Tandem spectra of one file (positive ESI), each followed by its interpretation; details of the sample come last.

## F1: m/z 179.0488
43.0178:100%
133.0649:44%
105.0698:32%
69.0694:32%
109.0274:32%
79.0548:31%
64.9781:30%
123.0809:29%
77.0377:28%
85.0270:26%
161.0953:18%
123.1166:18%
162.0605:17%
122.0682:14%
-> Fragments with one fitting formula: 105.0698 C8H9+, 43.0178 C2H3O+. Elutes at 8.4 min.

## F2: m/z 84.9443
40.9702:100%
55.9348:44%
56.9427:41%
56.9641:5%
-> Reads as inorganic or metal-containing ion. Elutes at 8.4 min.

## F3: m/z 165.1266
105.0691:100% = C8H9+ (loss of C3H8O)
109.0668:96%
123.0814:53% = C8H11O+ (loss of C3H6)
95.0847:53% = C7H11+ (loss of C4H6O)
90.0934:50%
59.0483:47% = C3H7O+
93.0686:42% = C7H9+ (loss of C4H8O)
53.0389:41% = C4H5+
55.0188:36% = C3H3O+
107.0600:36%
91.0553:36% = C7H7+ (loss of C4H10O)
121.0988:33%
79.0520:33%
77.0382:26% = C6H5+ (loss of C5H12O)
-> Ion C11H17O+, likely [M+H]+ of C11H16O; structure open. Elutes at 8.4 min.
Structure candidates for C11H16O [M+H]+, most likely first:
- Jasmone, CCC=CCC1=C(C)CCC1=O, p=0.32
- 2-Methyl-3-(2-pentenyl)-2-cyclopenten-1-one, CCC=CCC1=C(C)C(=O)CC1, p=0.07
- 8a-methyl-1,4,5,6,7,8-hexahydroazulen-2-one, CC12CCCCCC1=CC(=O)C2, p=0.04
- not listed, p=0.57

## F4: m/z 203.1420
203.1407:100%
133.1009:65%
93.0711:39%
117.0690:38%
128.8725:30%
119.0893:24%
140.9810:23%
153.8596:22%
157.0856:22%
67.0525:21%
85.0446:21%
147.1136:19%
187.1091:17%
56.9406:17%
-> Fragments with one fitting formula: 133.1009 C10H13+. Elutes at 8.4 min.

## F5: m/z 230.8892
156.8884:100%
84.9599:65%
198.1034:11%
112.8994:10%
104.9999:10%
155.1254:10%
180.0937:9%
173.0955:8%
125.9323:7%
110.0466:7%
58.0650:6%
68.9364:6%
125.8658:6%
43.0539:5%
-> Neutral losses: C2H2O3 to 156.8884. Elutes at 8.4 min.

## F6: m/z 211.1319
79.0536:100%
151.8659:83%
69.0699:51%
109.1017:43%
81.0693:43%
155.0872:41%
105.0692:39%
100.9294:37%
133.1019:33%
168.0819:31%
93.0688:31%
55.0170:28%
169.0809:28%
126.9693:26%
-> Fragments with one fitting formula: 133.1019 C10H13+, 109.1017 C8H13+, 105.0692 C8H9+, 81.0693 C6H9+, 79.0536 C6H7+, 69.0699 C5H9+, 55.0170 C3H3O+. Elutes at 8.4 min.

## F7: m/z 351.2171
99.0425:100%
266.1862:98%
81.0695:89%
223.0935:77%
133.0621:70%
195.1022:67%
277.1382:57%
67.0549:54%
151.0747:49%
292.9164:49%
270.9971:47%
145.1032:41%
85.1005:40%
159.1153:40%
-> Ion C20H31O5+, likely [M+H]+ of C20H30O5; structure open. Elutes at 8.4 min.

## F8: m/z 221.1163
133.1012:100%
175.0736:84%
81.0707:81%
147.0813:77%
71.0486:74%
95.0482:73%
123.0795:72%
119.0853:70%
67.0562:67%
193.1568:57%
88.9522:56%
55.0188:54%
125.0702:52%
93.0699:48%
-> Ion formula probably C13H17O3+. Elutes at 8.5 min.

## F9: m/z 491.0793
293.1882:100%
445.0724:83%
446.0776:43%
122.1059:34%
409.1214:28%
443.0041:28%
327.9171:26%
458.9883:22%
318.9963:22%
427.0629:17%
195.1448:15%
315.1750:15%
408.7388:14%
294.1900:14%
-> Neutral losses: CH2O2 to 445.0724, CH2O2 + H2O to 427.0629. Elutes at 8.5 min.

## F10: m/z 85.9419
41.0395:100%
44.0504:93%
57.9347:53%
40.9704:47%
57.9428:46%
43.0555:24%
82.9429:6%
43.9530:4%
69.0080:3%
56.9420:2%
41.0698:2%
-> No annotation. Elutes at 8.5 min.

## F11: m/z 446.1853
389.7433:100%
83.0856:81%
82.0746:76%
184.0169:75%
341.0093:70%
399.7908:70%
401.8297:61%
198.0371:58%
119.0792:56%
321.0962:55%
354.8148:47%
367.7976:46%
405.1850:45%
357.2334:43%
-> Ion C21H28N5O4S+, likely [M+H]+ of C21H27N5O4S; structure open. Some main peaks are unassigned, so the spectrum may be mixed. Elutes at 8.5 min.

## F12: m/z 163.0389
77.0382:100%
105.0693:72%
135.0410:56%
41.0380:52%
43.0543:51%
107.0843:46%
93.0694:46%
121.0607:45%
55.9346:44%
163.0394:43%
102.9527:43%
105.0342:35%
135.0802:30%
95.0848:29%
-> Ion C9H7O3+, likely [M+H]+ of C9H6O3; structure open. Some main peaks are unassigned, so the spectrum may be mixed. Elutes at 8.6 min.

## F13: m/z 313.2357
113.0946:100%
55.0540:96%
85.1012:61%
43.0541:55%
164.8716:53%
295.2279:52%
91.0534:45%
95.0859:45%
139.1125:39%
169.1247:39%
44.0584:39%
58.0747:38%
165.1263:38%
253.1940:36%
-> Fragments with one fitting formula: 95.0859 C7H11+, 85.1012 C6H13+, 55.0540 C4H7+, 43.0541 C3H7+. Elutes at 8.6 min.

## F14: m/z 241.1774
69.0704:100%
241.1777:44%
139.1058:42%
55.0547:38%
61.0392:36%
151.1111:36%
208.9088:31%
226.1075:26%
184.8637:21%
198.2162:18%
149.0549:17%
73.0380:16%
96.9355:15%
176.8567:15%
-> Ion formula probably C12H26NaO3+. Elutes at 8.6 min.

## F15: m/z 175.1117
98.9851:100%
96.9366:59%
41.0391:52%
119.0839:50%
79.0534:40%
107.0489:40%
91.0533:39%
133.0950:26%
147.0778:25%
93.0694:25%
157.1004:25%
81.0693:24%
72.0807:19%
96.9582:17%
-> Ion C12H15O+, likely [M+H]+ of C12H14O; structure open. Some main peaks are unassigned, so the spectrum may be mixed. Elutes at 8.6 min.

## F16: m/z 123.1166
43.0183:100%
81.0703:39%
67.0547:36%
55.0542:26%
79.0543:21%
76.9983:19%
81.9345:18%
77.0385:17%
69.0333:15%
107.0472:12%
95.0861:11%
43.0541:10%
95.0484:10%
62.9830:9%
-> Ion formula probably C9H15+. Elutes at 8.6 min.

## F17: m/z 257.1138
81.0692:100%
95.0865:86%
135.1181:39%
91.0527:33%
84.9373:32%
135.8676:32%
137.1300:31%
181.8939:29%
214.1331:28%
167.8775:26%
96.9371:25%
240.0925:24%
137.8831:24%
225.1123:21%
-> Fragments with one fitting formula: 95.0865 C7H11+, 81.0692 C6H9+. Elutes at 8.6 min.

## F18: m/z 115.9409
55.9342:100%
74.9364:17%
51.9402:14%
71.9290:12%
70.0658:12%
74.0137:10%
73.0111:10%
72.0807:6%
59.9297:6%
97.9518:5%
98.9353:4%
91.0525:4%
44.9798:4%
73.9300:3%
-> Not annotated. Elutes at 8.7 min.

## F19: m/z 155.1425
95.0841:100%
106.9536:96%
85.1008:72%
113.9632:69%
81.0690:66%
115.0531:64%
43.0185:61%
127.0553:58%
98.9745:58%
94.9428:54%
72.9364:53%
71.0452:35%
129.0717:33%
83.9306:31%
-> Ion formula probably C10H19O+. Some main peaks are unassigned, so the spectrum may be mixed. Elutes at 8.7 min.

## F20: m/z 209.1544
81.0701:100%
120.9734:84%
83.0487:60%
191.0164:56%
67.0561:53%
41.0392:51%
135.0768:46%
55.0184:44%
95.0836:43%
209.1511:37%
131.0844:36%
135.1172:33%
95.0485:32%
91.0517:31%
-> Ion formula probably C13H21O2+. Some main peaks are unassigned, so the spectrum may be mixed. Elutes at 8.7 min.

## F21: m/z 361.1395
230.0786:100% = C10H14O6+•
86.0595:87% = C4H8NO+
85.0279:80% = C4H5O2+
272.0063:69%
258.0693:50%
263.1613:32%
120.9666:28%
86.0317:28%
188.0315:26% = C7H8O6+•
271.0214:24%
164.0127:21%
173.0827:18% = C11H11NO+•
271.1566:17% = C17H21NO2+•
97.0647:16% = C6H9O+
-> Ion formula probably C18H21N2O6+. Elutes at 8.7 min.

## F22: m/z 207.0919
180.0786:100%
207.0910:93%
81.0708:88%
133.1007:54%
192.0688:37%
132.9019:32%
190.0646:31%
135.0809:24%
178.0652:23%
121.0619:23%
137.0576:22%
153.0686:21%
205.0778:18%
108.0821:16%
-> Ion C14H11N2+, likely [M+H]+ of C14H10N2; structure open. Elutes at 8.8 min.

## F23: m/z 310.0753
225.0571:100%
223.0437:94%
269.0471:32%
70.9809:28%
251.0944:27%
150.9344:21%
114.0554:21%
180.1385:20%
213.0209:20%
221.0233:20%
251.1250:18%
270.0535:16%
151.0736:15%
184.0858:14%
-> Fragments with one fitting formula: 114.0554 C5H8NO2+. Elutes at 8.8 min.

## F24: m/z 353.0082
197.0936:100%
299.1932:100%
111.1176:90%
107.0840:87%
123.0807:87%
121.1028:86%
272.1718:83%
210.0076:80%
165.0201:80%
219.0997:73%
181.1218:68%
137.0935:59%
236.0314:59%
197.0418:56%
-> Fragments with one fitting formula: 111.1176 C8H15+. Elutes at 8.8 min.

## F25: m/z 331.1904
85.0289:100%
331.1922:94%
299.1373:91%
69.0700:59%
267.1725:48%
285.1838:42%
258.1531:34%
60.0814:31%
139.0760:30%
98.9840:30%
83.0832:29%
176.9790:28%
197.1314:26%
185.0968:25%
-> Ion C20H27O4+, likely [M+H]+ of C20H26O4; structure open. Some main peaks are unassigned, so the spectrum may be mixed. Elutes at 8.8 min.

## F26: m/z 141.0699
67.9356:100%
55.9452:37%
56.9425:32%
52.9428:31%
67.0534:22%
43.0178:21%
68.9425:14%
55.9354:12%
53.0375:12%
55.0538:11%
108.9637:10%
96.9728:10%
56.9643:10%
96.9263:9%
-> Unknown. Elutes at 8.8 min.

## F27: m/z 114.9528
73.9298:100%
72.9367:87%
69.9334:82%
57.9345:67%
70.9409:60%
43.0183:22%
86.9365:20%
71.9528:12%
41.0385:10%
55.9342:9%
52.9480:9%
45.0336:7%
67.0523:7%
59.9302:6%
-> Reads as inorganic or metal-containing ion. Elutes at 8.9 min.

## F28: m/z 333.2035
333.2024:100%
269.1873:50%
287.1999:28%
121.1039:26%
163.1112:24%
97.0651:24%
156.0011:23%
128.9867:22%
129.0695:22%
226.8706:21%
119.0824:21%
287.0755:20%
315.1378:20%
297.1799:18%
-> Ion formula probably C18H30NaO4+. Elutes at 8.9 min.

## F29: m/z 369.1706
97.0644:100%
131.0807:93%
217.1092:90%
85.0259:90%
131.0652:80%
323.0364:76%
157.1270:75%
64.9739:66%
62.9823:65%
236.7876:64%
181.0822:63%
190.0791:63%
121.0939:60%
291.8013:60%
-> Fragments with one fitting formula: 131.0807 C5H11N2O2+. Elutes at 9.0 min.

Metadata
Organism or sample type: Homo sapiens
Instrument: 6545 Q-TOF LC/MS
Study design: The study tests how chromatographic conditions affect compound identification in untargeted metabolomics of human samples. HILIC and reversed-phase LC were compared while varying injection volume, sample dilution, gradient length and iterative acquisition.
This injection: dose: 5 uL injection; method: reversed-phase LC
Dataset: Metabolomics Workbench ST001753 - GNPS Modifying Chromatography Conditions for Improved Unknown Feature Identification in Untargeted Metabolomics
Tags: GNPS
